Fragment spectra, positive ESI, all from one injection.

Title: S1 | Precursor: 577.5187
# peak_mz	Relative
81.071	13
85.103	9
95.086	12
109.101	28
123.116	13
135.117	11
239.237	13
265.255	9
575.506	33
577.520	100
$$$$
The ion is C37H69O4+. A better scan would help confirm this. It comes off at 9.8 min.

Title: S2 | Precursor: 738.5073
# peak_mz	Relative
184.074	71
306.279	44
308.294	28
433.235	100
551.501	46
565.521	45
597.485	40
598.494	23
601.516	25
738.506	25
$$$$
Fragments: 601.516 C37H70NaO4+, 433.235 C21H38O7P+, 308.294 C20H38NO+, 306.279 C20H36NO+. Ion formula probably C39H74NNaO8P+. Likely class: Glycerophospholipids. It comes off at 10.2 min.

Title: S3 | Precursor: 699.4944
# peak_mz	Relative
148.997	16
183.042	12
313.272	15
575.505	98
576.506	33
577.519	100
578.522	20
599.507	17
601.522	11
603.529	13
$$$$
Ion formula probably C39H72O8P+. Another ion of the same compound would help confirm this. It comes off at 9.4 min.

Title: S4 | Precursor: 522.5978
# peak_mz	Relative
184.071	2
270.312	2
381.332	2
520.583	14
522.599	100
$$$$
Ion formula probably C36H76N+. A better scan would help confirm this. It comes off at 10.1 min.

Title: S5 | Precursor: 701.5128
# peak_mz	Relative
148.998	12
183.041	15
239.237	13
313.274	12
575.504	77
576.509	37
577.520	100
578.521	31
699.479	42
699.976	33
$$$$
Assigned ions: 577.520 C37H69O4+, 575.504 C37H67O4+, 313.274 C19H37O3+, 239.237 C16H31O+, 183.041 C5H12O5P+. [M+H]+ of C39H73O8P; a weak lead is 1-palmitoyl-2-linoleoyl-glycero-3-phosphoethanol, CCCCCC=CCC=CCCCCCCCC(=O)OC(COC(=O)CCCCCCCCCCCCCCC)COP(=O)(O)OCC or something close to it. Likely class: Glycerophospholipids. It comes off at 9.6 min.
Structure candidates for C39H73O8P [M+H]+, most likely first: 0.63 1-palmitoyl-2-linoleoyl-glycero-3-phosphoethanol, CCCCCC=CCC=CCCCCCCCC(=O)OC(COC(=O)CCCCCCCCCCCCCCC)COP(=O)(O)OCC; 0.11 CCCCCC=CCC=CCCCCCCCC(=O)OCC(COP(=O)(O)OCC)OC(=O)CCCCCCCCCCCCCCC; 0.06 CCCCCC=CCC=CCCCCCCCC(=O)OC(COC(=O)C(C)CCCCCCCCCCCCC)COP(=O)(O)OCC; 0.04 CCCCCCCC=CCCCCCCCC(=O)OCC(COP(=O)(O)OCC)OC(=O)CCCCCCCC=CCCCCCCC; 0.04 CCCCCC=CCCCCCCCC(=O)OCC(COP(=O)(O)OCC)OC(=O)CCCCCCCC=CCCCCCCCCC; 0.12 something else

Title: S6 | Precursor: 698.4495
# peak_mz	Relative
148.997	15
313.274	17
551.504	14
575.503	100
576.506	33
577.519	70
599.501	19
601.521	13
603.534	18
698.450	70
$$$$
No confident formula. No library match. It comes off at 10.0 min.

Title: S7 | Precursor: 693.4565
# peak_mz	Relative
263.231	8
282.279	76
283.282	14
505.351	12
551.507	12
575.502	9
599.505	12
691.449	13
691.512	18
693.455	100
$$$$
The ion is C37H66NaO10+. A better scan would help confirm this. Some main peaks are unassigned, so the spectrum may be mixed. It comes off at 9.6 min.

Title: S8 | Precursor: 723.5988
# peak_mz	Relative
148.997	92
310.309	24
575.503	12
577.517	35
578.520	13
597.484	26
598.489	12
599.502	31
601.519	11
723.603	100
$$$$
Ion formula probably C44H80N2NaO4+. Another ion of the same compound would help confirm this. It comes off at 9.6 min.

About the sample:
Source given for the study: food metagenome
Instrument: maXis
Study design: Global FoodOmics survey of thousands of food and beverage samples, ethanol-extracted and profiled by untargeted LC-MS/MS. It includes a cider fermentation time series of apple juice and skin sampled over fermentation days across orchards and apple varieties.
Extract: ethanol-water
Method: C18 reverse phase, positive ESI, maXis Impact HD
Material: food
Data set: GFOP - Food - Plate1-26;28
Accession: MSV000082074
